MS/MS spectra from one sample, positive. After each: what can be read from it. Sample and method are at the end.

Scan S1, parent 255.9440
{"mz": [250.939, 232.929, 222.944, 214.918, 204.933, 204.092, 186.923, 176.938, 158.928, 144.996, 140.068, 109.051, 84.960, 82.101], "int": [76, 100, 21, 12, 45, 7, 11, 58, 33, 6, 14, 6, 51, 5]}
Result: Likely inorganic or metal-containing ion. (p = 0.80). It comes off at 203 s.

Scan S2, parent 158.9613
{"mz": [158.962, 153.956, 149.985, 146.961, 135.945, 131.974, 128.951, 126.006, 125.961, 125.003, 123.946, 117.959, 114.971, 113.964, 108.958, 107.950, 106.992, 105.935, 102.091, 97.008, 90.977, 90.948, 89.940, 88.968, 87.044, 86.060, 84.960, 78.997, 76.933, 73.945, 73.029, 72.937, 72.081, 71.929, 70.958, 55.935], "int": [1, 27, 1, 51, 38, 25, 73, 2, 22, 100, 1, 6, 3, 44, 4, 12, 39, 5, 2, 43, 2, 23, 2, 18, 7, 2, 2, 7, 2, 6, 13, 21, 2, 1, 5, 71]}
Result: Likely inorganic or metal-containing ion. (p = 0.80). It comes off at 203 s.

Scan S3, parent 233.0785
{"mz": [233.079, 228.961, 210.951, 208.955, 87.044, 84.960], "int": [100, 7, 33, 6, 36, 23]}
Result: Best ion formula, uncertain: C11H14NaO4+. It comes off at 205 s.

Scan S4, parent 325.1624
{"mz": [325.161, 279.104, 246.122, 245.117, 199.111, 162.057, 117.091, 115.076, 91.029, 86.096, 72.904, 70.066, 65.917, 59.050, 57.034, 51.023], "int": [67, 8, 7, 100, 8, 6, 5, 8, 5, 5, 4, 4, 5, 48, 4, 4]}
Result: Best ion formula, uncertain: C20H22NO3+. The selected precursor is its M+1 isotope peak. (p = 0.76). It comes off at 204 s.

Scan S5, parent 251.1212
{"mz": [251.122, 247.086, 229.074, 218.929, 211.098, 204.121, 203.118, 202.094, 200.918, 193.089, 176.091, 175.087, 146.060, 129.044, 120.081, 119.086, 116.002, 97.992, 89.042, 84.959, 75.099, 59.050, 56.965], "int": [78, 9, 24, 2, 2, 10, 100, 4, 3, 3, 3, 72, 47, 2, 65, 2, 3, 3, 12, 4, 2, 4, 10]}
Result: Best ion formula, uncertain: C13H19N2OS+. (p = 0.59). It comes off at 206 s.
Peak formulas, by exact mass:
- 251.122: C13H19N2OS+ (precursor)
- 203.118: C12H15N2O+ loss of CH4S
- 175.087: C10H11N2O+ loss of C3H8S
- 146.060: C9H8NO+
- 120.081: C8H10N+
- 89.042: C4H9S+
- 59.050: C3H7O+

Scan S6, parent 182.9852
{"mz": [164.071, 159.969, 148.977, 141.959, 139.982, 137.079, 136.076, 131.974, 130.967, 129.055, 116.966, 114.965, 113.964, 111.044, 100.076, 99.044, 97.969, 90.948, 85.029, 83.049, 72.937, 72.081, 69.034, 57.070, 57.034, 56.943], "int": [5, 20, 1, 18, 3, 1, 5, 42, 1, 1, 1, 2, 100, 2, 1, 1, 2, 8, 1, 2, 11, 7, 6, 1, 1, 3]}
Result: Likely inorganic or metal-containing ion. (p = 0.80). It comes off at 205 s.

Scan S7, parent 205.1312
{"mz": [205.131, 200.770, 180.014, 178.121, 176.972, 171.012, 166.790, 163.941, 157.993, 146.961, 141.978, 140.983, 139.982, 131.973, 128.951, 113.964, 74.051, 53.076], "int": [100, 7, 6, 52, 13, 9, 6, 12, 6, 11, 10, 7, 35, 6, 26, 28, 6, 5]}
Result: Best ion formula, uncertain: C10H18N2NaO+. It comes off at 200 s.

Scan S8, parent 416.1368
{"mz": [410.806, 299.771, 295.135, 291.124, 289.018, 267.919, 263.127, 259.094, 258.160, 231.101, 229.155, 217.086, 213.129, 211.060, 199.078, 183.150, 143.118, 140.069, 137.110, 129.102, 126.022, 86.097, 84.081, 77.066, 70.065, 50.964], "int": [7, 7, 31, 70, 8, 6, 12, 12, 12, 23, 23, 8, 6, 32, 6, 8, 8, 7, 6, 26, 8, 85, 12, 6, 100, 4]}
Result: C18H26NO8S+; most likely C18H25NO8S as [M+H]+. No structure assigned. This scan alone may not settle the call. (p = 0.73). It comes off at 207 s.
Chance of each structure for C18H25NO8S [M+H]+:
- COC1=C(OC)C(=O)C(CC=C(C)CCC(=O)NCCS(=O)(=O)O)=C(C)C1=O (in silico) 15%
- other 85%
Peak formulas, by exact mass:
- 295.135: C16H23O3S+
- 263.127: C15H19O4+
- 231.101: C14H15O3+
- 217.086: C13H13O3+
- 211.060: C10H11O5+
- 126.022: C2H8NO3S+
- 86.097: C5H12N+
- 84.081: C5H10N+
- 70.065: C4H8N+

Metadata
Organism or sample type: Mus musculus
Acquired on: Q Exactive
Preparation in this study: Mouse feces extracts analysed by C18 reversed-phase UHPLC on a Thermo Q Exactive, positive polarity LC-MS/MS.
Medium: high-fat diet
Material: feces
Title: SEED - Fpr1
Accession: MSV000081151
